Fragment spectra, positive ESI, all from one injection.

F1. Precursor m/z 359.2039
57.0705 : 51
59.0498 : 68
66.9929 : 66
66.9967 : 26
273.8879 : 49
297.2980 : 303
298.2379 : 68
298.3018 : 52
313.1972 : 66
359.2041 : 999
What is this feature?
By mass alone: 59.0498 C3H7O+, 57.0705 C4H9+. No formula scored well. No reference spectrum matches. Eluted at 24.0 min.

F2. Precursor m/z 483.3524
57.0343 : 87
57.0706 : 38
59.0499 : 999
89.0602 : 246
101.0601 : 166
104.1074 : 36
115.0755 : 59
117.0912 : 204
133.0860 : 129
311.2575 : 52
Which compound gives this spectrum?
Likely PPG (8), CC(O)COC(C)COC(C)COC(C)COC(C)COC(C)COC(C)COC(C)CO or a close isomer (C24H50O9, [M+H]+). Class: Organooxygen compounds. Eluted at 24.0 min.
Chance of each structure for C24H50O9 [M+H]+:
- PPG (8), CC(O)COC(C)COC(C)COC(C)COC(C)COC(C)COC(C)COC(C)CO, p=0.25
- CC(O)COC(C)COC(C)COC(C)COCC(C)OCC(C)OCC(C)OCC(C)O, p=0.12
- not listed, p=0.63
Annotated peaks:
- 57.0343: C3H5O+
- 59.0499: C3H7O+
- 89.0602: C4H9O2+
- 101.0601: C5H9O2+
- 115.0755: C6H11O2+
- 117.0912: C6H13O2+
- 133.0860: C6H13O3+

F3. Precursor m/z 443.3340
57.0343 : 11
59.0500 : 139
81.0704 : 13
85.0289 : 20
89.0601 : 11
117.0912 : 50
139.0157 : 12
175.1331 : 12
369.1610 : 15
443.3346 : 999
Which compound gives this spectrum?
Tentative composition C23H48NaO6+. Eluted at 24.0 min.
Chance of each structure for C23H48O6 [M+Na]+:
- CCCCCCCCOC(C)COC(C)COC(C)COC(C)COC(C)CO, p=0.09
- CCCCCCCCOCC(C)OCC(C)OCC(C)OCC(C)OCC(C)O (in silico), p=0.07
- CCCCOCC(C)OCC(C)OCC(C)OCC(C)OCC(C)OCCCC, p=0.04
- not listed, p=0.80
Annotated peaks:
- 57.0343: C3H5O+
- 59.0500: C3H7O+
- 81.0704: C6H9+
- 85.0289: C4H5O2+
- 117.0912: C6H13O2+
- 175.1331: C9H19O3+
- 443.3346: C23H48NaO6+ precursor

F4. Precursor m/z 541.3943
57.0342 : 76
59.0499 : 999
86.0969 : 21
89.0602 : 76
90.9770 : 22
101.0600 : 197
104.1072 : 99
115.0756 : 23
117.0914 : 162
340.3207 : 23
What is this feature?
Tentatively PPG (9), CC(O)COC(C)COC(C)COC(C)COC(C)COC(C)COC(C)COC(C)COC(C)CO (C27H56O10, [M+H]+). Class: Organooxygen compounds. Eluted at 23.9 min.
Chance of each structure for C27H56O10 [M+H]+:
- PPG (9), CC(O)COC(C)COC(C)COC(C)COC(C)COC(C)COC(C)COC(C)COC(C)CO, p=0.63
- not listed, p=0.37
Annotated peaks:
- 57.0342: C3H5O+
- 59.0499: C3H7O+
- 89.0602: C4H9O2+
- 101.0600: C5H9O2+
- 117.0914: C6H13O2+

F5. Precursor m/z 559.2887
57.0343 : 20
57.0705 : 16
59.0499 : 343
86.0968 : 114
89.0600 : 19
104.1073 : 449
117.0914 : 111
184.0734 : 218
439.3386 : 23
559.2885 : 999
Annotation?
By mass alone: 117.0914 C6H13O2+, 104.1073 C5H14NO+, 86.0968 C5H12N+. Possible markers: 104.1073 (choline). No formula scored well. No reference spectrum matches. Eluted at 24.0 min.

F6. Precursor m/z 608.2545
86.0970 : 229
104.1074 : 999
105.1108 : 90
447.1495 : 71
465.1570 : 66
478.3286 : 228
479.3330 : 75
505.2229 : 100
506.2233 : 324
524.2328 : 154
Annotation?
By mass alone: 104.1074 C5H14NO+, 86.0970 C5H12N+. Possible markers: 104.1074 (choline). No formula scored well. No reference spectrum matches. Eluted at 24.0 min.

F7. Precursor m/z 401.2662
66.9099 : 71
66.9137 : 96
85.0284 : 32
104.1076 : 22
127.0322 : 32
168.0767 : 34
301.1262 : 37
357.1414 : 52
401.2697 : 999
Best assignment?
Composition C23H38NaO4+; not identified further. Another ion of the same compound would help confirm this. Eluted at 24.0 min.

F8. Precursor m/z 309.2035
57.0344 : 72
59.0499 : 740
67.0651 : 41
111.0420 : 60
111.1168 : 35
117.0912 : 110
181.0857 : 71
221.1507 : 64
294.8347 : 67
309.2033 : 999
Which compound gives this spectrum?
Tentatively 2,2,4-Trimethyl-1,3-pentadienol diisobutyrate, CC(C)C(=O)OCC(C)(C)C(OC(=O)C(C)C)C(C)C (C16H30O4, [M+Na]+). Eluted at 24.0 min.
Chance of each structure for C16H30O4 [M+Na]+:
- 2,2,4-Trimethyl-1,3-pentadienol diisobutyrate, CC(C)C(=O)OCC(C)(C)C(OC(=O)C(C)C)C(C)C, p=0.52
- not listed, p=0.48
Annotated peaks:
- 57.0344: C3H5O+
- 59.0499: C3H7O+
- 111.0420: C4H8NaO2+
- 111.1168: C8H15+
- 117.0912: C6H13O2+
- 309.2033: C16H30NaO4+ precursor

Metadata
Source: Vulcanidas insolatus
Instrument: Q Exactive
Preparation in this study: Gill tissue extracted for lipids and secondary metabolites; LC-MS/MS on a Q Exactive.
Sample: material: gill tissue
Study: Bathymodiolus comp
